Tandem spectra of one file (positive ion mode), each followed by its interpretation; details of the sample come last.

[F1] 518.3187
104.107 [3]
146.981 [75] C2H5NaO4P+
313.272 [44] C19H37O3+
335.254 [3]
459.246 [100] C21H41NaO7P+ (C3H9N lost)
518.318 [32] precursor
Result: Tentatively the lipid LPC 16:0 (C24H50NO7P, [M+Na]+). Observed at 17.3 min.

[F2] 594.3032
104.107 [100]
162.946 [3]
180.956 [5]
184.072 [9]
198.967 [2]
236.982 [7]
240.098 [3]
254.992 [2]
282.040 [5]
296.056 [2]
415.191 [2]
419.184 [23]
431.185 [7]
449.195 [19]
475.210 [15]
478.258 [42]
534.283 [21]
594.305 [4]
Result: Precursor loses C2H4O2 to 534.283. Small ions: 104.107 C5H14NO+. Possible markers: 104.107 (choline). Formula candidates: C29H49NNaO8S+ (100% of fragment height). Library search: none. Observed at 17.5 min.

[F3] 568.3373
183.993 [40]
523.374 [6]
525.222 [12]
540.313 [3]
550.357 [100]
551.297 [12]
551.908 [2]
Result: Best ion formula, uncertain: C30H51NO7P+. This scan alone may not settle the call. Much of the strong signal is not assigned to this ion. Observed at 16.5 min.

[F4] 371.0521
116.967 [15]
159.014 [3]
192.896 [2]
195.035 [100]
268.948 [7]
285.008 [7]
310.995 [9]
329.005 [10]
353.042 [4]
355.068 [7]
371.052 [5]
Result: Likely metal adduct ion. This scan alone may not settle the call. Observed at 16.8 min.

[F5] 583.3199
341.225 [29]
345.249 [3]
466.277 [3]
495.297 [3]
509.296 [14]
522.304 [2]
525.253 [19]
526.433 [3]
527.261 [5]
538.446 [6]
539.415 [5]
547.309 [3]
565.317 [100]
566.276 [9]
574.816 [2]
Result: Best ion formula, uncertain: C32H48NaO8+. This scan alone may not settle the call. Observed at 17.2 min.

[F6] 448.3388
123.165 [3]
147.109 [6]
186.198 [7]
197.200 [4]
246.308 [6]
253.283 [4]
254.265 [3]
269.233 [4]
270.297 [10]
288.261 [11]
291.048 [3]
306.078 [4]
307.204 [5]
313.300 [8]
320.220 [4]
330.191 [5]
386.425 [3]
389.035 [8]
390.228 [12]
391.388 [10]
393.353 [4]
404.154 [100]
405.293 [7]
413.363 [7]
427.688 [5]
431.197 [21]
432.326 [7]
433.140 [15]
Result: Best ion formula, uncertain: C27H46NO4+. Much of the strong signal is not assigned to this ion. Observed at 16.5 min.

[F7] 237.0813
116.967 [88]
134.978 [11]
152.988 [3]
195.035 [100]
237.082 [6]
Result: Reads as calcium adduct ion (CaC8H21O3S+). Observed at 17.5 min.

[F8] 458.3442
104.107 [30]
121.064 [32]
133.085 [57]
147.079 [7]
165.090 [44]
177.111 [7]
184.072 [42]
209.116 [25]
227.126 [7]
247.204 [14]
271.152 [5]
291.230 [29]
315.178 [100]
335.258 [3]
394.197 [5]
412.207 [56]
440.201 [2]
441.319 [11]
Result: Precursor loses NH3 to 441.319. Small ions: 121.064 C8H9O+, 104.107 C5H14NO+. Possible markers: 104.107 (choline). No formula scored well. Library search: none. Observed at 16.6 min.

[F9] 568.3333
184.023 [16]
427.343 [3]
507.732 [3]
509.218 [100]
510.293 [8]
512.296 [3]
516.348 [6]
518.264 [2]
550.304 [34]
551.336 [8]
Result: Ion formula C30H51NO7P+; adduct and structure open. This scan alone may not settle the call. Much of the strong signal is not assigned to this ion. Observed at 17.6 min.

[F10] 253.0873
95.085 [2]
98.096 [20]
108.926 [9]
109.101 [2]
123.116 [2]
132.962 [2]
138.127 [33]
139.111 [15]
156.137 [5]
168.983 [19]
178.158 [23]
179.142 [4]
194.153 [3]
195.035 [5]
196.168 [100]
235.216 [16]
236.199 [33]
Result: No formula scored well. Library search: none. Observed at 17.1 min.

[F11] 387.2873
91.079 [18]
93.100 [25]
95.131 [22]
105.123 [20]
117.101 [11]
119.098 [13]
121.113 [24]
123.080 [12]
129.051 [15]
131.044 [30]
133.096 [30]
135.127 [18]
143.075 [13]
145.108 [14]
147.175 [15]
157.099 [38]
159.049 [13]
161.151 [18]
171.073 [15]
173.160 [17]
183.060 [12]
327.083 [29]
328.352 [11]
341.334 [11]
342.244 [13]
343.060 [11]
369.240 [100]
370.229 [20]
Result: Ion formula C25H39O3+; adduct and structure open. This scan alone may not settle the call. Much of the strong signal is not assigned to this ion. Observed at 16.8 min.

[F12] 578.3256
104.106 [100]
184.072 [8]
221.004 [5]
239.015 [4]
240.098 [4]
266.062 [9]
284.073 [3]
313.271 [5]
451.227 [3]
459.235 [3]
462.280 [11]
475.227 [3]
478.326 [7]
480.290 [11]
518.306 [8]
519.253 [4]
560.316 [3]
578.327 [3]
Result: Small ions: 104.106 C5H14NO+. Possible markers: 104.106 (choline). Formula candidates: C29H49NNaO9+ (97% of fragment height). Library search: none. Observed at 17.4 min.

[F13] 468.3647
104.091 [9]
109.085 [3]
145.030 [4]
163.142 [3]
184.017 [39]
204.155 [3]
247.226 [8] C14H31O3+
265.252 [4]
271.212 [4]
283.262 [4] C18H35O2+ (C9H15NO3 lost)
307.265 [4]
324.938 [3]
339.204 [2]
368.891 [2]
391.329 [7]
392.360 [2]
405.366 [5]
409.281 [3]
410.310 [3]
416.481 [3]
423.391 [10]
432.410 [4]
437.291 [3]
438.813 [6]
450.355 [100] C27H48NO4+ (H2O lost)
451.241 [35]
452.749 [3]
459.191 [4]
Result: Best ion formula, uncertain: C27H50NO5+. Observed at 16.6 min.

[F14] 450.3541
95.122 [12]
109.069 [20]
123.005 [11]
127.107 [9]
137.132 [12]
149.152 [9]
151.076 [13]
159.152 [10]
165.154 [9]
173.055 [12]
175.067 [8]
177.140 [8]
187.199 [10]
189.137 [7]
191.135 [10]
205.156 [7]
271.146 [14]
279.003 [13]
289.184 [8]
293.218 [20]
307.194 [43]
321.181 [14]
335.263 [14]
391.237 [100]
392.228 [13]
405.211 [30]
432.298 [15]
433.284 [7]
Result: Best ion formula, uncertain: C27H48NO4+. This scan alone may not settle the call. Observed at 17.7 min.

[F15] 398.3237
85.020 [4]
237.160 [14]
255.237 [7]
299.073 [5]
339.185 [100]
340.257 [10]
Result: Ion formula C23H44NO4+; adduct and structure open. This scan alone may not settle the call. Much of the strong signal is not assigned to this ion. Observed at 17.5 min.

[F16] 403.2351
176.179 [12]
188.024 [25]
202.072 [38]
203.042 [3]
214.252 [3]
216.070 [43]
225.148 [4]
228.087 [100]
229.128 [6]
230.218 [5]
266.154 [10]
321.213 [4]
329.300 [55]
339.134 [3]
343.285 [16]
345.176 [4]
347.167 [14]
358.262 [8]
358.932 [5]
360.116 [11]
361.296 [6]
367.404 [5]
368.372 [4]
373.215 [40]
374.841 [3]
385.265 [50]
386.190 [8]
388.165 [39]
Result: Best ion formula, uncertain: C26H31N2O2+. This scan alone may not settle the call. Observed at 17.2 min.

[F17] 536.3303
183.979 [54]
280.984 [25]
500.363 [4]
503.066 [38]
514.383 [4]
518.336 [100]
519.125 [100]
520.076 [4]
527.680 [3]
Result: Ion formula C26H51NO8P+; adduct and structure open. This scan alone may not settle the call. Much of the strong signal is not assigned to this ion. Observed at 16.4 min.

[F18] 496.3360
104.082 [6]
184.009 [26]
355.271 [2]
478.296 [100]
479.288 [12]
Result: Ion formula C24H51NO7P+; adduct and structure open. This scan alone may not settle the call. Much of the strong signal is not assigned to this ion. Observed at 16.5 min.

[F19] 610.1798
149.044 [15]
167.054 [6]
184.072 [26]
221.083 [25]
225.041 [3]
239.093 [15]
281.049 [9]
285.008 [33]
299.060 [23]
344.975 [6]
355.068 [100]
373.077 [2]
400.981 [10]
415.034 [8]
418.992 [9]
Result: Likely siloxane background ion. Observed at 17.2 min.

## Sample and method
Sample origin: Mus musculus
Sample metadata: material: lung; strain: C57BL/6J; method: LC-MS/MS lipidomics, HSS T3 column, Velos Orbitrap, positive mode
Title: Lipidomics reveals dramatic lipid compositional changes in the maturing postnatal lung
